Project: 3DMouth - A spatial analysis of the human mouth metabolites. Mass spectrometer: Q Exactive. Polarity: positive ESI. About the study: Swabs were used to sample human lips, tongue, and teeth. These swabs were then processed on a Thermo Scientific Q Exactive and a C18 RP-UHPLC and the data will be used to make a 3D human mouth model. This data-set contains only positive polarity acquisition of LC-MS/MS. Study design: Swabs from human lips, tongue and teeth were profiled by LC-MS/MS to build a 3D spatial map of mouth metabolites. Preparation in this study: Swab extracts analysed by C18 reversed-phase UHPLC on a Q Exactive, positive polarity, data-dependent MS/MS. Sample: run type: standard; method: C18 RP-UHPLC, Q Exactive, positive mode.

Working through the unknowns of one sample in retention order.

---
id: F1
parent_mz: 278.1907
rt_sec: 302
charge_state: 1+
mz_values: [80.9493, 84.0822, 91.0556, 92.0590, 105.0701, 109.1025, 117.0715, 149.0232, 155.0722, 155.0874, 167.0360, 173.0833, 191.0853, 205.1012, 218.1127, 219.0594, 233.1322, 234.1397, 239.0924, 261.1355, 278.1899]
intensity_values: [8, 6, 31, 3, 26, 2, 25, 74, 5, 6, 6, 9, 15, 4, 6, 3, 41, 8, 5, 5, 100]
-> Ion formula C20H24N+; adduct and structure open.
Peak formulas, by exact mass: 278.1899: precursor | 233.1322: C18H17+ (C2H7N lost) | 205.1012: C16H13+ (C4H11N lost) | 191.0853: C15H11+ (C5H13N lost) | 155.0874: C12H11+ (C8H13N lost) | 117.0715: C9H9+ (C11H15N lost) | 105.0701: C8H9+ (C12H15N lost) | 91.0556: C7H7+ (C13H17N lost) | 84.0822: C5H10N+ (C15H14 lost)

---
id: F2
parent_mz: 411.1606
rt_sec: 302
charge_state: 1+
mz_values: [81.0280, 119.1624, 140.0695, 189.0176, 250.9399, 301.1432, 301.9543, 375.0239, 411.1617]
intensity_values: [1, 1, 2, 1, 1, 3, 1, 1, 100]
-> Ion formula C18H28NaO9+; adduct and structure open. Another ion of the same compound would help confirm this.

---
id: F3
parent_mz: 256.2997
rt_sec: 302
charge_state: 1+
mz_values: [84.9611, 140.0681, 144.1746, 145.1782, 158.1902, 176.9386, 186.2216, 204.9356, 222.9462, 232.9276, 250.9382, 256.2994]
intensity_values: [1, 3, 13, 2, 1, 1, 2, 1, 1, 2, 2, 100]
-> Ion formula C17H38N+; adduct and structure open. This scan alone may not settle the call.
Peak formulas, by exact mass: 256.2994: precursor | 186.2216: C12H28N+ (C5H10 lost) | 158.1902: C10H24N+ (C7H14 lost) | 144.1746: C9H22N+ (C8H16 lost)

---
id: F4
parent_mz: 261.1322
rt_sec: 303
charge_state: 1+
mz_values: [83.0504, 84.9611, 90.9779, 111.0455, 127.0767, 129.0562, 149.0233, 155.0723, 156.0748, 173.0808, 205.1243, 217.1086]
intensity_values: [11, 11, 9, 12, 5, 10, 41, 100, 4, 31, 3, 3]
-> Probably not a sample metabolite as such: magnesium adduct ion, MgC12H19N3O2+.

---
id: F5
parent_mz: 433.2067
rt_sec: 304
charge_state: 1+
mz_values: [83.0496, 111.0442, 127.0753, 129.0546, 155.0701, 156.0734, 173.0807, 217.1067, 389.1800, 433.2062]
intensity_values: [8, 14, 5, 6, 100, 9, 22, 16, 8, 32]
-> Tentatively 1,4,7,14,17,20-hexaoxacyclohexacosane-8,13,21,26-tetrone, O=C1CCCCC(=O)OCCOCCOC(=O)CCCCC(=O)OCCOCCO1 (C20H32O10, [M+H]+).
Chance of each structure for C20H32O10 [M+H]+: 0.67 1,4,7,14,17,20-hexaoxacyclohexacosane-8,13,21,26-tetrone, O=C1CCCCC(=O)OCCOCCOC(=O)CCCCC(=O)OCCOCCO1 | 0.33 none of these
Peak formulas, by exact mass: 433.2062: precursor | 389.1800: C18H29O9+ (C2H4O lost) | 217.1067: C10H17O5+ | 173.0807: C8H13O4+ | 155.0701: C8H11O3+ | 129.0546: C6H9O3+ | 127.0753: C7H11O2+ | 111.0442: C6H7O2+ | 83.0496: C5H7O+

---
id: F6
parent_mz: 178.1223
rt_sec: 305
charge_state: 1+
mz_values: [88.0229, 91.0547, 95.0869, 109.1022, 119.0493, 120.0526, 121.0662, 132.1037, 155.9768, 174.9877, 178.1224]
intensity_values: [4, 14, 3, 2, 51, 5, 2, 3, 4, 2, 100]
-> Ion formula C11H16NO+; adduct and structure open. This scan alone may not settle the call.
Peak formulas, by exact mass: 178.1224: precursor | 121.0662: C8H9O+ (C3H7N lost) | 119.0493: C8H7O+ (C3H9N lost) | 95.0869: C7H11+ (C4H5NO lost) | 91.0547: C7H7+ (C4H9NO lost)

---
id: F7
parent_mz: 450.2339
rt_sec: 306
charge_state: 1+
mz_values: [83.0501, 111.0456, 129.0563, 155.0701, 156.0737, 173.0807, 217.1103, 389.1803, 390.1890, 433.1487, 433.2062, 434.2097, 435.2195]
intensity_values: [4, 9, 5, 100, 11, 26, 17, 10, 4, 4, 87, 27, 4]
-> Likely 1,4,7,14,17,20-hexaoxacyclohexacosane-8,13,21,26-tetrone, O=C1CCCCC(=O)OCCOCCOC(=O)CCCCC(=O)OCCOCCO1 (C20H32O10, [M+NH4]+).
Chance of each structure for C20H32O10 [M+NH4]+: 0.74 1,4,7,14,17,20-hexaoxacyclohexacosane-8,13,21,26-tetrone, O=C1CCCCC(=O)OCCOCCOC(=O)CCCCC(=O)OCCOCCO1 | 0.26 none of these
Peak formulas, by exact mass: 433.2062: C20H33O10+ (NH3 lost) | 389.1803: C18H29O9+ (C2H7NO lost) | 173.0807: C8H13O4+ | 155.0701: C8H11O3+ | 129.0563: C6H9O3+ | 111.0456: C6H7O2+

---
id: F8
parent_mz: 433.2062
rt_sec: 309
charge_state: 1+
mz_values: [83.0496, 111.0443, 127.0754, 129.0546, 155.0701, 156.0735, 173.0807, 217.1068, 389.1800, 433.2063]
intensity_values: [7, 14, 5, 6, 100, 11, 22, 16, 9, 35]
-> Tentatively 1,4,7,14,17,20-hexaoxacyclohexacosane-8,13,21,26-tetrone, O=C1CCCCC(=O)OCCOCCOC(=O)CCCCC(=O)OCCOCCO1 (C20H32O10, [M+H]+).
Chance of each structure for C20H32O10 [M+H]+: 0.67 1,4,7,14,17,20-hexaoxacyclohexacosane-8,13,21,26-tetrone, O=C1CCCCC(=O)OCCOCCOC(=O)CCCCC(=O)OCCOCCO1 | 0.33 none of these
Peak formulas, by exact mass: 433.2063: precursor | 389.1800: C18H29O9+ (C2H4O lost) | 217.1068: C10H17O5+ | 173.0807: C8H13O4+ | 155.0701: C8H11O3+ | 129.0546: C6H9O3+ | 127.0754: C7H11O2+ | 111.0443: C6H7O2+ | 83.0496: C5H7O+
